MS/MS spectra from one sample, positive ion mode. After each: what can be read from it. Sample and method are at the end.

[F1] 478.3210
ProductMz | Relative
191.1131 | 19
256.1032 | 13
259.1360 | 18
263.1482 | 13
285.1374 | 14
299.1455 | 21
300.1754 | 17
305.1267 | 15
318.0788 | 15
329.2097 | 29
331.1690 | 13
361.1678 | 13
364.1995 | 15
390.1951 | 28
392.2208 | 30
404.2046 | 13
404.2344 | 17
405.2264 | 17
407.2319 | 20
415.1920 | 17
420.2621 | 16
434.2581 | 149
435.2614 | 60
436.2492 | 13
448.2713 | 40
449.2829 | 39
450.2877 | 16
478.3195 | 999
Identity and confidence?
Main product ions: 448.2713 C31H34N3+, 434.2581 C30H32N3+, 404.2344 C30H30N+, 300.1754 C22H22N+, 285.1374 C20H17N2+. [M+H]+ of C33H39N3; best candidate, uncertain: CCN=C1C=CC(=C(c2ccc(N(CC)CC)cc2)c2ccc(N(CC)CC)cc2)c2ccccc21. Retention 379 s.
Ranked candidates: 0.50 CCN=C1C=CC(=C(c2ccc(N(CC)CC)cc2)c2ccc(N(CC)CC)cc2)c2ccccc21 as [M+H]+; 0.06 cascade blue, CCNc1cc(C(=C2C=CC(=[N+](CC)CC)C=C2)c2ccc(N(CC)CC)cc2)cc2ccccc12 as [M]+; 0.05 CCN=C1C=CC(=C(c2ccc(N(CC)CC)cc2)c2cccc(N(CC)CC)c2)c2ccccc21 as [M+H]+; 0.39 not listed

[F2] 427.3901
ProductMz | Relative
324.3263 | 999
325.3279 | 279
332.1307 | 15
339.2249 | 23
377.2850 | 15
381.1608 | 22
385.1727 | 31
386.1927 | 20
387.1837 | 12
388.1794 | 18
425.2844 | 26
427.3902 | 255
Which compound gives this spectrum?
Tentatively carboxymethyl-dimethyl-[3-(octadecanoylamino)propyl]azanium, CCCCCCCCCCCCCCCCCC(=O)NCCC[N+](C)(C)CC(=O)[O-] or a related isomer (C25H50N2O3, [M+H]+). Retention 385 s.
Ranked candidates for C25H50N2O3 [M+H]+: 0.61 carboxymethyl-dimethyl-[3-(octadecanoylamino)propyl]azanium, CCCCCCCCCCCCCCCCCC(=O)NCCC[N+](C)(C)CC(=O)[O-]; 0.04 CC(C)CCCCCCCCCCCCCCC(=O)NCCC[N+](C)(C)CC(=O)[O-]; 0.35 not listed

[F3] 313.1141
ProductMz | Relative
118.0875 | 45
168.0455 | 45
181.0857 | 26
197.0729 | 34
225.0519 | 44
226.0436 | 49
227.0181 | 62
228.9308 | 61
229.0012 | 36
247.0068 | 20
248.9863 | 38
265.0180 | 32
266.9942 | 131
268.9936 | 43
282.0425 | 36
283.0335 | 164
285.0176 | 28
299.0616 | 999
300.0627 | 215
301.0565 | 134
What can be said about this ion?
Likely siloxane background ion. Retention 425 s.

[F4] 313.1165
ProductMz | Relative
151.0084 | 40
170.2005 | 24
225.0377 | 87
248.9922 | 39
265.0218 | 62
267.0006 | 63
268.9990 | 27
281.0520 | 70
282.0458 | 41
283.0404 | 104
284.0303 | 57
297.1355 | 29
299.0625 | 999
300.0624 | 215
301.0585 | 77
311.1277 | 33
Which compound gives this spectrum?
Likely siloxane background ion. Retention 426 s.

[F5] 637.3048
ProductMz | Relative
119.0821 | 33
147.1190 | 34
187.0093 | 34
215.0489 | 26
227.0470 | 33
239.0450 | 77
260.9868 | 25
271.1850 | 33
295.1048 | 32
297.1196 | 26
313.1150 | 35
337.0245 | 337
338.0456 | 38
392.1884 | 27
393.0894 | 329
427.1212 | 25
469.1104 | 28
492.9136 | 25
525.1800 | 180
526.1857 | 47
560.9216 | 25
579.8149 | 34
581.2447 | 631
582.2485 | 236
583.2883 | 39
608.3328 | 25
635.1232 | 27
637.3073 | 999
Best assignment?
Neutral losses: C4H8 to 581.2447. Fragment formulas: 581.2447 C29H43O8P2+, 525.1800 C25H35O8P2+, 295.1048 C8H25O7P2+, 227.0470 C10H12O4P+. Best ion formula, uncertain: C33H51O8P2+. Retention 442 s.
Ranked candidates for C33H50O8P2 [M+H]+: 0.47 CC(C)(C)c1ccc(OP2(=O)OCC3(CO2)COP(=O)(Oc2ccc(C(C)(C)C)cc2C(C)(C)C)OC3)c(C(C)(C)C)c1; 0.53 not listed

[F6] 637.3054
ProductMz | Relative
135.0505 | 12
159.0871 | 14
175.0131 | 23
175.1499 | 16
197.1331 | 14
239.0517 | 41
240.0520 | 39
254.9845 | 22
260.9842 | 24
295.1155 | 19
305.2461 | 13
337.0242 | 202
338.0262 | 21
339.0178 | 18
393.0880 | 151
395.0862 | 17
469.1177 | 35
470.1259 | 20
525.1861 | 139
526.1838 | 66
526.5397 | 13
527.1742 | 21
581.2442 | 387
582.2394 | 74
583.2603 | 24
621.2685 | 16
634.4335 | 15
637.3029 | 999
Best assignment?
Neutral losses: C4H8 to 581.2442. Best ion formula, uncertain: C33H51O8P2+. Retention 443 s.
Ranked candidates for C33H50O8P2 [M+H]+: 0.47 CC(C)(C)c1ccc(OP2(=O)OCC3(CO2)COP(=O)(Oc2ccc(C(C)(C)C)cc2C(C)(C)C)OC3)c(C(C)(C)C)c1; 0.53 not listed

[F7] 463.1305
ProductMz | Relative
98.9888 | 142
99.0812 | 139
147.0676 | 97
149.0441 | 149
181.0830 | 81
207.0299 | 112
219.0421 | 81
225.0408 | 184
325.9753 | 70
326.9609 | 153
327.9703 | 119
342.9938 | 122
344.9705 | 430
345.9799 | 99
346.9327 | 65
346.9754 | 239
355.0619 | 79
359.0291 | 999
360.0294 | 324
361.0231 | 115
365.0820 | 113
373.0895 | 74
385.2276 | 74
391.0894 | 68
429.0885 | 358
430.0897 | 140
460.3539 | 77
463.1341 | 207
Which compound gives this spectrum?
Likely siloxane background ion. This scan alone may not settle the call. Retention 449 s.

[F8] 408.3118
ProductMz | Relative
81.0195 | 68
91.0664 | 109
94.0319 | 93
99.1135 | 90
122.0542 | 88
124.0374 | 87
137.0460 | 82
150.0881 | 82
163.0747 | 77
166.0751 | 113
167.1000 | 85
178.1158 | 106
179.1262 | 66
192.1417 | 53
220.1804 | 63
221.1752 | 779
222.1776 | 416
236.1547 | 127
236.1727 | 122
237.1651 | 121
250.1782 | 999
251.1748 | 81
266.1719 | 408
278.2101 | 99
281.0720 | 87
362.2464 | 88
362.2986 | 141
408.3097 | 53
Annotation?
Best ion formula, uncertain: C24H42NO4+. Retention 451 s.

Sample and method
Mass spectrometer: maXis
Sample metadata: run type: blank
Project: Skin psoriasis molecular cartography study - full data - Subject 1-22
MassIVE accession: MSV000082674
